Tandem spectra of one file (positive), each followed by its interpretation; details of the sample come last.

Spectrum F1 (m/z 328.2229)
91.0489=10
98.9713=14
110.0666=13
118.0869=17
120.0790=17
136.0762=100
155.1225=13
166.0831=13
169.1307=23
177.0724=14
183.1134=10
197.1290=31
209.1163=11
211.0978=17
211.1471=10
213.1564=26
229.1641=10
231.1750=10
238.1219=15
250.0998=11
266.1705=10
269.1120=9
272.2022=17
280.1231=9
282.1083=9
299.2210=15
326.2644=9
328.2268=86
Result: Formula candidates: C16H30N3O4+, score 0.08. Small ions: 136.0762 C8H10NO+, 118.0869 C5H12NO2+. RT 2.4 min.

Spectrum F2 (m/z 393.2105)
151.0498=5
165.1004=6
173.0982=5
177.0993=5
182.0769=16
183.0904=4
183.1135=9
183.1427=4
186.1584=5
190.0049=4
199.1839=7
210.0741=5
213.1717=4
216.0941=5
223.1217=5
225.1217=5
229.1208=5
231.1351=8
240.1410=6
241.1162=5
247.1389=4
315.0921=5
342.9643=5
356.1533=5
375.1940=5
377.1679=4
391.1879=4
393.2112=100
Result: Tentative composition C16H34NaO9+. Another ion of the same compound would help confirm this. RT 2.4 min.

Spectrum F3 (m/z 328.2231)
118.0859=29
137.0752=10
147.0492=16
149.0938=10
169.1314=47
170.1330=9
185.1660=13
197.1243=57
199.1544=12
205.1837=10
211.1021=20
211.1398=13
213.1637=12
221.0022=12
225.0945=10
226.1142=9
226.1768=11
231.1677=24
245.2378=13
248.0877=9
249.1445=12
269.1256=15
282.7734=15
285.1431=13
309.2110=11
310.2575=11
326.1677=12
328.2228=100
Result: Tentative composition C16H30N3O4+. The call may need more than this one scan. Much of the strong signal is not assigned to this ion. RT 2.4 min.

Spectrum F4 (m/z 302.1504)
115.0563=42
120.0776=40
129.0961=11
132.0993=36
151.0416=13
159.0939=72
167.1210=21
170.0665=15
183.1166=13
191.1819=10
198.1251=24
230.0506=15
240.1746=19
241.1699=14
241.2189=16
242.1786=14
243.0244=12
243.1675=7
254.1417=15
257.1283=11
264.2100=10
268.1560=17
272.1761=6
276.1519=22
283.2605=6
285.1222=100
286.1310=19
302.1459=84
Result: Precursor loses NH3 to 285.1222, CH3NO to 257.1283. RT 2.4 min.

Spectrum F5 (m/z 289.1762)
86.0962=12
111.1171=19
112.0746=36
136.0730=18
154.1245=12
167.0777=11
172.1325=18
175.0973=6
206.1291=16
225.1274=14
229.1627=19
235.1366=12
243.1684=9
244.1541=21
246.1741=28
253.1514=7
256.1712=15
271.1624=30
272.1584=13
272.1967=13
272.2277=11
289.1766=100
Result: Precursor loses CH3NO to 244.1541, C8H13NO5 to 86.0962. Small ions: 111.1171 C8H15+, 86.0962 C5H12N+. RT 2.4 min.

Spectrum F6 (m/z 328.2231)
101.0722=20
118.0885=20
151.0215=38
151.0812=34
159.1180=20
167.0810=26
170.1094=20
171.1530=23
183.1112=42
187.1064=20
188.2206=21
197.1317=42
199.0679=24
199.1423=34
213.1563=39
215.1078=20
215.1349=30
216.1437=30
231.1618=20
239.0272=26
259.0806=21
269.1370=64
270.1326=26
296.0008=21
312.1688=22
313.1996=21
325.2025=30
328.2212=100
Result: Tentative composition C16H30N3O4+. The call may need more than this one scan. RT 2.4 min.

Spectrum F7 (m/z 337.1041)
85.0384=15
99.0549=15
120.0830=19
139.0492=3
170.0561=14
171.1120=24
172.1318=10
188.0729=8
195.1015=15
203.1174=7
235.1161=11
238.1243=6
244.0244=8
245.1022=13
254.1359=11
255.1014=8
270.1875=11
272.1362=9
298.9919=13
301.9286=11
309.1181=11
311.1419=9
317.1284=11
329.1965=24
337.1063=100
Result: Tentative composition C18H18NaO5+. Another ion of the same compound would help confirm this. Much of the strong signal is not assigned to this ion. RT 2.4 min.

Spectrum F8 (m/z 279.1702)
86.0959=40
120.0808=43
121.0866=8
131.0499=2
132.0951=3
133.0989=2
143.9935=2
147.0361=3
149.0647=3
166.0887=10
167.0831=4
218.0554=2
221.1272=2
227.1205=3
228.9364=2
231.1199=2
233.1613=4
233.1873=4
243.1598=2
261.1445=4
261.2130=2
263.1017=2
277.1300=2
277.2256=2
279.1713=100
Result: Likely formula C15H22N2O3 ([M+H]+, ion C15H23N2O3+). A better scan would help confirm this. RT 2.4 min.
Chance of each structure for C15H22N2O3 [M+H]+: H-Leu-Phe-OH, CC(C)CC(N)C(=O)NC(Cc1ccccc1)C(=O)O 0.12 | H-Ile-Phe, CCC(C)C(N)C(=O)NC(Cc1ccccc1)C(=O)O 0.05 | other 0.83

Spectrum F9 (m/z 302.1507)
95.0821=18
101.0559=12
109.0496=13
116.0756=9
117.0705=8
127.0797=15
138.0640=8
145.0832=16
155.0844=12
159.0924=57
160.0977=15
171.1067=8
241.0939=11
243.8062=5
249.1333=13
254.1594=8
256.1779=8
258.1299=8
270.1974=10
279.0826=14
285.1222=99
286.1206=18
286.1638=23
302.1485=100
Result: Likely formula C16H19N3O3 ([M+H]+, ion C16H20N3O3+). A better scan would help confirm this. RT 2.5 min.
Chance of each structure for C16H19N3O3 [M+H]+: trp-pro, NC(Cc1c[nH]c2ccccc12)C(=O)N1CCCC1C(=O)O 0.15 | other 0.85

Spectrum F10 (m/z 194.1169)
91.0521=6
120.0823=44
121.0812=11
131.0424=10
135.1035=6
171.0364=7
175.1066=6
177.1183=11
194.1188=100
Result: Tentative composition C11H16NO2+. A better scan would help confirm this. RT 2.5 min.

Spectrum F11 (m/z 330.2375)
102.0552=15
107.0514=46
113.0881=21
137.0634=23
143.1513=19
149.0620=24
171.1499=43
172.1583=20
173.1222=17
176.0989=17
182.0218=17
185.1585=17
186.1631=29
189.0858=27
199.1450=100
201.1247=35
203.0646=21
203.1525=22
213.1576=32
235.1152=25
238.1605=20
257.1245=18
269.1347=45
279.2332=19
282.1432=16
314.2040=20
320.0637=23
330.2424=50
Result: Small ions: 171.1499 C9H19N2O+, 102.0552 C4H8NO2+. RT 2.5 min.

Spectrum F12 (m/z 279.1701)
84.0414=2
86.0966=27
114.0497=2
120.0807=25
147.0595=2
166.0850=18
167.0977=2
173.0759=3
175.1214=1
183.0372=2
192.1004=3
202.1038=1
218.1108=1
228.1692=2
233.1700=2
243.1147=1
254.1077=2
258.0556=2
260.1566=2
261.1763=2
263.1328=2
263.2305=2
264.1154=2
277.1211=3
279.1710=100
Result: Likely formula C15H22N2O3 ([M+H]+, ion C15H23N2O3+). A better scan would help confirm this. RT 2.5 min.

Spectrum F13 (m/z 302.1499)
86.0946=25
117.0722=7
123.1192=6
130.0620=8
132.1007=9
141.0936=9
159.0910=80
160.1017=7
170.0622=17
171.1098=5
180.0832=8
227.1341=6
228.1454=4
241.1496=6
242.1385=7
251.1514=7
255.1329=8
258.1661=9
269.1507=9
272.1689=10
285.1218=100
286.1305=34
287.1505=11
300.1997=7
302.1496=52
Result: Likely formula C16H19N3O3 ([M+H]+, ion C16H20N3O3+). RT 2.5 min.
Chance of each structure for C16H19N3O3 [M+H]+: trp-pro, NC(Cc1c[nH]c2ccccc12)C(=O)N1CCCC1C(=O)O 0.19 | other 0.81

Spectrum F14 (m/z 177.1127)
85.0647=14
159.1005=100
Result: Likely formula C8H16O4 ([M+H]+, ion C8H17O4+). A better scan would help confirm this. RT 2.5 min.
Chance of each structure for C8H16O4 [M+H]+: 2,3-dihydroxypropyl 2-methylbutanoate, CCC(C)C(=O)OCC(O)CO 0.08 | pentanoic acid 2,3-dihydroxy-propyl ester, CCCCC(=O)OCC(O)CO 0.08 | 5-(2,3-dihydroxypropoxy)pentan-2-one, CC(=O)CCCOCC(O)CO 0.04 | 3-(3-methylbutyryl)-glycerol, CC(C)CC(=O)OCC(O)CO 0.03 | other 0.77

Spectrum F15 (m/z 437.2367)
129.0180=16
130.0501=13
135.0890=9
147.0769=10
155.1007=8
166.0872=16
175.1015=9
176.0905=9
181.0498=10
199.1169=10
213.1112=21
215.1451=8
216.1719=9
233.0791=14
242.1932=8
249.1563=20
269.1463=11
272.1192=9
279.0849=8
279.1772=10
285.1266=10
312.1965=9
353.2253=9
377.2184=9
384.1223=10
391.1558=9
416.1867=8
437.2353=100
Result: Tentative composition C18H38NaO10+. Another ion of the same compound would help confirm this. RT 2.5 min.

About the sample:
Source: Homo sapiens
Instrument: maXis
Preparation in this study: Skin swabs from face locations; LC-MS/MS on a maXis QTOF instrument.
Material: facial skin swab
Treatment: Colgate facial cleanser
Time: day 14, 0 hours after use
Project: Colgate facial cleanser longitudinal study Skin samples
